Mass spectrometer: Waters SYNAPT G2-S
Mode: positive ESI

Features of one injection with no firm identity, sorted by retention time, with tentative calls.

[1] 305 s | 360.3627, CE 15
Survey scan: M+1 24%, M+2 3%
91.054:19[C7H7+] 230.188:1 258.316:1 268.301:34[C18H38N+ (loss of C7H8)] 269.303:3 303.375:2 360.362:100[C25H46N+ precursor]
Annotation: Likely Cetalkonium, CCCCCCCCCCCCCCCC[N+](C)(C)Cc1ccccc1 or a close isomer (C25H46N, [M]+). A better scan would help confirm this. Confidence 0.77.
Ranked candidates for C25H46N [M]+: Cetalkonium, CCCCCCCCCCCCCCCC[N+](C)(C)Cc1ccccc1 0.77 | other 0.23

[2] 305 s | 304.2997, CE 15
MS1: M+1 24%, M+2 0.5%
91.054:13[C7H7+] 92.056:3 212.237:61[C14H30N+ (loss of C7H8)] 213.242:12 229.141:4 233.900:3 281.116:3 290.009:3 304.299:100[C21H38N+ precursor]
Annotation: Tentative composition C21H38N+. This spectrum alone may not be enough to confirm it. Confidence 0.67.
Ranked candidates for C21H38N [M]+: Benzododecinium, CCCCCCCCCCCC[N+](C)(C)Cc1ccccc1 0.54 | other 0.46

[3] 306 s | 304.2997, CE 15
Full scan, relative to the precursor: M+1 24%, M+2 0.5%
58.064:6[C3H8N+] 91.054:20[C7H7+] 91.115:4 134.995:3 154.049:3 162.000:5 212.237:58[C14H30N+ (loss of C7H8)] 213.246:5 240.858:5 247.117:3 266.998:4 288.261:2 304.300:100[C21H38N+ precursor]
Annotation: Tentative composition C21H38N+. This spectrum alone may not be enough to confirm it. Confidence 0.67.
Ranked candidates for C21H38N [M]+: Benzododecinium, CCCCCCCCCCCC[N+](C)(C)Cc1ccccc1 0.54 | other 0.46

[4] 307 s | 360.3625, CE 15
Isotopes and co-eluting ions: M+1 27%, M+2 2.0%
91.053:12[C7H7+] 91.057:3 92.058:3 268.299:47[C18H38N+ (loss of C7H8)] 269.300:7 269.306:2 270.236:2 360.363:100[C25H46N+ precursor]
Annotation: Likely Cetalkonium, CCCCCCCCCCCCCCCC[N+](C)(C)Cc1ccccc1 or a close isomer (C25H46N, [M]+). A better scan would help confirm this. Confidence 0.77.
Ranked candidates for C25H46N [M]+: Cetalkonium, CCCCCCCCCCCCCCCC[N+](C)(C)Cc1ccccc1 0.77 | other 0.23

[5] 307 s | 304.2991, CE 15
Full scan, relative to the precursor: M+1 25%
67.028:3 83.084:5[C6H11+] 91.054:39[C7H7+] 92.058:3 134.095:4[C9H12N+] 152.065:4 202.098:4 205.016:3 212.237:69[C14H30N+ (loss of C7H8)] 213.237:8 222.937:4 250.979:3 274.002:3 304.299:100[C21H38N+ precursor]
Annotation: [M]+ of C21H38N; a weak lead is Benzododecinium, CCCCCCCCCCCC[N+](C)(C)Cc1ccccc1 or something close to it. This spectrum alone may not be enough to confirm it. Confidence 0.65.
Ranked candidates for C21H38N [M]+: Benzododecinium, CCCCCCCCCCCC[N+](C)(C)Cc1ccccc1 0.65 | other 0.35

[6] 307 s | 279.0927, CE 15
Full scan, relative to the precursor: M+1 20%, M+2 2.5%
128.063:5 129.070:9 135.058:5 154.076:4 171.033:6 173.048:5 183.035:21 201.046:100[C12H10OP+ (loss of C6H6)] 202.045:15 202.051:16 225.085:5 279.092:59[C18H16OP+ precursor]
Annotation: Likely formula C18H15OP ([M+H]+, ion C18H16OP+). A better scan would help confirm this. Confidence 0.93.
Ranked candidates for C18H15OP [M+H]+: Triphenylphosphine oxide, O=P(c1ccccc1)(c1ccccc1)c1ccccc1 0.10 | other 0.90

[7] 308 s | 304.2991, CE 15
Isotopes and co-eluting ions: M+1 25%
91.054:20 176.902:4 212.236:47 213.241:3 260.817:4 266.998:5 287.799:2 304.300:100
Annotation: Tentative formulas, best first: C21H38N+ (score 0.51, explains 43%). Under C21H38N+: assigned ions: 212.236 C14H30N+, 91.054 C7H7+.

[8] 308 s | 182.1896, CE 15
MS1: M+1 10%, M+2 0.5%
83.085:13[C6H11+ (loss of C6H13N)] 94.053:10 98.974:10 100.112:24[C6H14N+ (loss of C6H10)] 124.060:5 138.100:6 182.190:100[C12H24N+ precursor]
Annotation: Ion formula C12H24N+; adduct and structure open. A better scan would help confirm this. Confidence 0.98.

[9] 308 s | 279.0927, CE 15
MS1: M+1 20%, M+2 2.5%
128.063:5 173.051:10 201.046:100[C12H10OP+ (loss of C6H6)] 202.052:9 249.152:5 279.092:48[C18H16OP+ precursor]
Annotation: Tentatively Triphenylphosphine oxide, O=P(c1ccccc1)(c1ccccc1)c1ccccc1 (C18H15OP, [M+H]+). Confidence 0.69.
Ranked candidates for C18H15OP [M+H]+: Triphenylphosphine oxide, O=P(c1ccccc1)(c1ccccc1)c1ccccc1 0.69 | other 0.31

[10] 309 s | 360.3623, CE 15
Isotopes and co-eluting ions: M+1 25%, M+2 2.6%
91.054:18[C7H7+] 92.056:2 268.299:35[C18H38N+ (loss of C7H8)] 268.773:3 269.297:2 269.304:4 270.309:2 298.156:2 360.362:100[C25H46N+ precursor]
Annotation: Likely Cetalkonium, CCCCCCCCCCCCCCCC[N+](C)(C)Cc1ccccc1 or a close isomer (C25H46N, [M]+). A better scan would help confirm this. Confidence 0.77.
Ranked candidates for C25H46N [M]+: Cetalkonium, CCCCCCCCCCCCCCCC[N+](C)(C)Cc1ccccc1 0.77 | other 0.23

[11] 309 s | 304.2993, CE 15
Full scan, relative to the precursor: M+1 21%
91.054:23[C7H7+] 119.083:1[C9H11+] 185.007:2 212.236:27[C14H30N+ (loss of C7H8)] 212.241:11 213.237:1 304.300:100[C21H38N+ precursor]
Annotation: Likely Benzododecinium, CCCCCCCCCCCC[N+](C)(C)Cc1ccccc1 or a close isomer (C21H38N, [M]+). A better scan would help confirm this. Confidence 0.90.
Ranked candidates for C21H38N [M]+: Benzododecinium, CCCCCCCCCCCC[N+](C)(C)Cc1ccccc1 0.90 | other 0.10

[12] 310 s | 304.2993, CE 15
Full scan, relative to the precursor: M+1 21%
91.053:29[C7H7+] 92.057:7 115.085:3 121.088:3 144.053:4 154.056:3 205.073:4 212.237:60[C14H30N+ (loss of C7H8)] 214.243:3 264.141:3 304.300:100[C21H38N+ precursor]
Annotation: [M]+ of C21H38N; a weak lead is Benzododecinium, CCCCCCCCCCCC[N+](C)(C)Cc1ccccc1 or something close to it. This spectrum alone may not be enough to confirm it. Confidence 0.63.
Ranked candidates for C21H38N [M]+: Benzododecinium, CCCCCCCCCCCC[N+](C)(C)Cc1ccccc1 0.63 | other 0.37

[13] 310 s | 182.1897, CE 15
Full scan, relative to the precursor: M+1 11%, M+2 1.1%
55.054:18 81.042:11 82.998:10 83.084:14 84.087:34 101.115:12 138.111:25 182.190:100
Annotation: Tentative composition C12H24N+.

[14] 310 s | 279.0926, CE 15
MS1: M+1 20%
95.003:5 108.055:5 171.033:5 171.039:4 172.038:5 201.045:100[C12H10OP+ (loss of C6H6)] 202.048:10 279.092:61[C18H16OP+ precursor]
Annotation: Tentatively Triphenylphosphine oxide, O=P(c1ccccc1)(c1ccccc1)c1ccccc1 (C18H15OP, [M+H]+). Confidence 0.70.
Ranked candidates for C18H15OP [M+H]+: Triphenylphosphine oxide, O=P(c1ccccc1)(c1ccccc1)c1ccccc1 0.70 | other 0.30

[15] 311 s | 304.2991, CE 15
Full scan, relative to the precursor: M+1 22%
91.053:22[C7H7+] 92.057:7 145.059:2 178.967:4 212.236:48[C14H30N+ (loss of C7H8)] 213.084:3 213.240:12 219.177:2 222.146:3 248.183:3 304.300:100[C21H38N+ precursor]
Annotation: [M]+ of C21H38N; a weak lead is Benzododecinium, CCCCCCCCCCCC[N+](C)(C)Cc1ccccc1 or something close to it. This spectrum alone may not be enough to confirm it. Confidence 0.64.
Ranked candidates for C21H38N [M]+: Benzododecinium, CCCCCCCCCCCC[N+](C)(C)Cc1ccccc1 0.64 | other 0.36

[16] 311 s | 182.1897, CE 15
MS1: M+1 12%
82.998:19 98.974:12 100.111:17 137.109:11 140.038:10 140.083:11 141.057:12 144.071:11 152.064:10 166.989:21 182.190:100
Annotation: Tentative composition C12H24N+.

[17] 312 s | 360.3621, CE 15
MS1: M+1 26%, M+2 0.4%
91.054:14[C7H7+] 268.299:38[C18H38N+ (loss of C7H8)] 269.302:5 270.800:2 331.953:2 360.362:100[C25H46N+ precursor]
Annotation: Likely Cetalkonium, CCCCCCCCCCCCCCCC[N+](C)(C)Cc1ccccc1 or a close isomer (C25H46N, [M]+). A better scan would help confirm this. Confidence 0.77.
Ranked candidates for C25H46N [M]+: Cetalkonium, CCCCCCCCCCCCCCCC[N+](C)(C)Cc1ccccc1 0.77 | other 0.23

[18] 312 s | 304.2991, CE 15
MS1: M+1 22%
91.054:38[C7H7+] 97.101:2[C7H13+] 105.068:3[C8H9+] 144.081:3 153.083:2 212.236:50[C14H30N+ (loss of C7H8)] 213.241:12 234.774:2 304.298:100[C21H38N+ precursor]
Annotation: Likely Benzododecinium, CCCCCCCCCCCC[N+](C)(C)Cc1ccccc1 or a close isomer (C21H38N, [M]+). A better scan would help confirm this. Confidence 0.90.
Ranked candidates for C21H38N [M]+: Benzododecinium, CCCCCCCCCCCC[N+](C)(C)Cc1ccccc1 0.90 | other 0.10

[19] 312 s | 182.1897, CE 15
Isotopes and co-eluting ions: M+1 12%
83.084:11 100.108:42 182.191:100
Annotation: Ion formula C12H24N+; adduct and structure open. A better scan would help confirm this.

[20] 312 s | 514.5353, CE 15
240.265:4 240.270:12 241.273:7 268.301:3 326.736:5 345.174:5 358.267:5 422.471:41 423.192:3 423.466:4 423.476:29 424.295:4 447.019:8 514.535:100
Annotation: Tentative formulas, best first: C36H68N+ (score 0.32, explains 44%).

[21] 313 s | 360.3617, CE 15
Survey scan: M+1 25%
91.054:15[C7H7+] 268.299:52[C18H38N+ (loss of C7H8)] 269.303:8 270.301:3 360.363:100[C25H46N+ precursor]
Annotation: Likely Cetalkonium, CCCCCCCCCCCCCCCC[N+](C)(C)Cc1ccccc1 or a close isomer (C25H46N, [M]+). A better scan would help confirm this. Confidence 0.77.
Ranked candidates for C25H46N [M]+: Cetalkonium, CCCCCCCCCCCCCCCC[N+](C)(C)Cc1ccccc1 0.77 | other 0.23

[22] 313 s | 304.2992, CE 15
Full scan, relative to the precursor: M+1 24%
91.053:17[C7H7+] 92.059:4 212.236:54[C14H30N+ (loss of C7H8)] 213.239:7 304.299:100[C21H38N+ precursor]
Annotation: [M]+ of C21H38N; a weak lead is Benzododecinium, CCCCCCCCCCCC[N+](C)(C)Cc1ccccc1 or something close to it. This spectrum alone may not be enough to confirm it. Confidence 0.65.
Ranked candidates for C21H38N [M]+: Benzododecinium, CCCCCCCCCCCC[N+](C)(C)Cc1ccccc1 0.65 | other 0.35

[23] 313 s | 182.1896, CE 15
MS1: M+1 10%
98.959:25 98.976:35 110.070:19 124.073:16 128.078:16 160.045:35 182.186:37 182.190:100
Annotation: Tentative composition C12H24N+. Much of the strong signal is not assigned to this ion.

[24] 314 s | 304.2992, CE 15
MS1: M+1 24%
91.054:32[C7H7+] 92.058:4 108.077:3 209.016:2 212.237:55[C14H30N+ (loss of C7H8)] 213.241:4 223.099:3 257.269:2 265.026:4 266.995:4 304.299:100[C21H38N+ precursor]
Annotation: [M]+ of C21H38N; a weak lead is Benzododecinium, CCCCCCCCCCCC[N+](C)(C)Cc1ccccc1 or something close to it. This spectrum alone may not be enough to confirm it. Confidence 0.65.
Ranked candidates for C21H38N [M]+: Benzododecinium, CCCCCCCCCCCC[N+](C)(C)Cc1ccccc1 0.65 | other 0.35

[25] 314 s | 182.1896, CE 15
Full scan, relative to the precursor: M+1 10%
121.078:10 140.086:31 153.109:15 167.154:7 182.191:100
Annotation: Tentative composition C12H24N+. A better scan would help confirm this.

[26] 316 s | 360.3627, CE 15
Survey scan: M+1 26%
65.037:2[C5H5+] 91.053:15[C7H7+] 268.299:29[C18H38N+ (loss of C7H8)] 269.303:10 315.680:1 360.363:100[C25H46N+ precursor]
Annotation: Likely Cetalkonium, CCCCCCCCCCCCCCCC[N+](C)(C)Cc1ccccc1 or a close isomer (C25H46N, [M]+). A better scan would help confirm this. Confidence 0.77.
Ranked candidates for C25H46N [M]+: Cetalkonium, CCCCCCCCCCCCCCCC[N+](C)(C)Cc1ccccc1 0.77 | other 0.23

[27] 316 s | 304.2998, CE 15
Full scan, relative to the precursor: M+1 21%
58.064:3[C3H8N+] 91.053:45[C7H7+] 92.057:11 145.101:5[C11H13+] 212.237:58[C14H30N+ (loss of C7H8)] 213.240:18 213.914:3 265.020:2 278.110:3 304.300:100[C21H38N+ precursor]
Annotation: Likely Benzododecinium, CCCCCCCCCCCC[N+](C)(C)Cc1ccccc1 or a close isomer (C21H38N, [M]+). A better scan would help confirm this. Confidence 0.90.
Ranked candidates for C21H38N [M]+: Benzododecinium, CCCCCCCCCCCC[N+](C)(C)Cc1ccccc1 0.90 | other 0.10

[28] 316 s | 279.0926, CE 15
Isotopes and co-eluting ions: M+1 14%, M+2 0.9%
154.075:5 173.051:20 174.053:6 183.038:8 201.046:100[C12H10OP+ (loss of C6H6)] 202.051:13 223.149:5 255.040:5 279.092:47[C18H16OP+ precursor]
Annotation: Likely formula C18H15OP ([M+H]+, ion C18H16OP+). A better scan would help confirm this. Confidence 0.93.
Ranked candidates for C18H15OP [M+H]+: Triphenylphosphine oxide, O=P(c1ccccc1)(c1ccccc1)c1ccccc1 0.10 | other 0.90

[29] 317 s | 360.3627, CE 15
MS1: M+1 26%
91.053:19[C7H7+] 268.299:32[C18H38N+ (loss of C7H8)] 269.302:10 360.362:100[C25H46N+ precursor]
Annotation: Likely Cetalkonium, CCCCCCCCCCCCCCCC[N+](C)(C)Cc1ccccc1 or a close isomer (C25H46N, [M]+). A better scan would help confirm this. Confidence 0.77.
Ranked candidates for C25H46N [M]+: Cetalkonium, CCCCCCCCCCCCCCCC[N+](C)(C)Cc1ccccc1 0.77 | other 0.23
